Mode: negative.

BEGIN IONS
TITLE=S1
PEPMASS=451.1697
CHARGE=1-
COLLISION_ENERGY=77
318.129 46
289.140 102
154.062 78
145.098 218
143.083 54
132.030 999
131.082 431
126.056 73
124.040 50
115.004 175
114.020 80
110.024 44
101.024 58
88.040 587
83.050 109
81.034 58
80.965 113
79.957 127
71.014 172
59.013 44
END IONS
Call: Formula candidates: C25H27N2O4S-, score 0.53; C17H23N8O7-, score 0.21. Top candidate: [M-H]- of C25H28N2O4S. If C25H27N2O4S-: fragment formulas: 318.129 C24H16N-, 145.098 C6H13N2O2-, 143.083 C6H11N2O2-, 132.030 C4H6NO4-, 131.082 C5H11N2O2-, 126.056 C6H8NO2-, 124.040 C6H6NO2-, 115.004 C4H3O4-, 114.020 C4H4NO3-, 110.024 C5H4NO2-, 101.024 C4H5O3-, 88.040 C3H6NO2-, 83.050 C5H7O-, 81.034 C5H5O-, 80.965 HO3S-, 71.014 C3H3O2-, 59.013 C2H3O2-. The spectrum may be mixed. Elutes at 15.2 min.

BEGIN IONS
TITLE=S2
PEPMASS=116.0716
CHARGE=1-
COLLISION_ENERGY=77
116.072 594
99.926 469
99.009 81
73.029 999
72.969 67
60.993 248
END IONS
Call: By mass alone: 73.029 C3H5O2-. Elutes at 15.2 min.

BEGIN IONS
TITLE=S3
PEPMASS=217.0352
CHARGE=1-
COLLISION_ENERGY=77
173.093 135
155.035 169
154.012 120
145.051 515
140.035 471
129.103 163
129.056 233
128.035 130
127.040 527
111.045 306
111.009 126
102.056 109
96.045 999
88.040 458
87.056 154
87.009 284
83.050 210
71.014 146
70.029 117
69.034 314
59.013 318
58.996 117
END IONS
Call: Ion formula C8H9O7-; adduct and structure open. Elutes at 15.3 min.
Peaks: 155.035 C7H7O4- (CH2O3 lost); 145.051 C6H9O4- (C2O3 lost); 129.056 C6H9O3- (C2O4 lost); 127.040 C6H7O3- (C2H2O4 lost); 111.045 C6H7O2- (C2H2O5 lost); 111.009 C5H3O3- (C3H6O4 lost); 87.009 C3H3O3- (C5H6O4 lost); 83.050 C5H7O- (C3H2O6 lost); 71.014 C3H3O2- (C5H6O5 lost); 69.034 C4H5O- (C4H4O6 lost); 59.013 C2H3O2- (C6H6O5 lost)
Candidates for C8H10O7 [M-H]-, with the chance of each: 14% 1-hydroxypent-2-ene-1,2,5-tricarboxylic acid, O=C(O)CCC=C(C(=O)O)C(O)C(=O)O; 4% 5-oxopentane-1,2,3-tricarboxylic acid, O=CCC(C(=O)O)C(CC(=O)O)C(=O)O; 3% 1-oxopentane-1,2,5-tricarboxylic acid, O=C(O)CCCC(C(=O)O)C(=O)C(=O)O (in silico); 79% none of these

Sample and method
Organism listed for the study: Mus musculus
Mass spectrometer: Thermo Q Exactive Orbitrap
Study design: Germ-free NOD mice were colonized with stool microbiota from human trial participants who did or did not respond to short-chain fatty acid biotherapy. Stool metabolomes of the pups were compared between mice receiving responder and non-responder microbiota.
Preparation in this study: Stool homogenized in 50% acetonitrile, extracted with cold methanol containing labelled internal standards; 10 uL injected on HILIC (ZIC-pHILIC) LC-MS, Q Exactive Orbitrap, full scan with polarity switching, 85-1275 m/z; IDEOM processing.
Sample metadata: chromatography: HILIC; Merck SeQuant ZIC-pHILIC (150 x 2.1mm,5um); material: Feces
Title: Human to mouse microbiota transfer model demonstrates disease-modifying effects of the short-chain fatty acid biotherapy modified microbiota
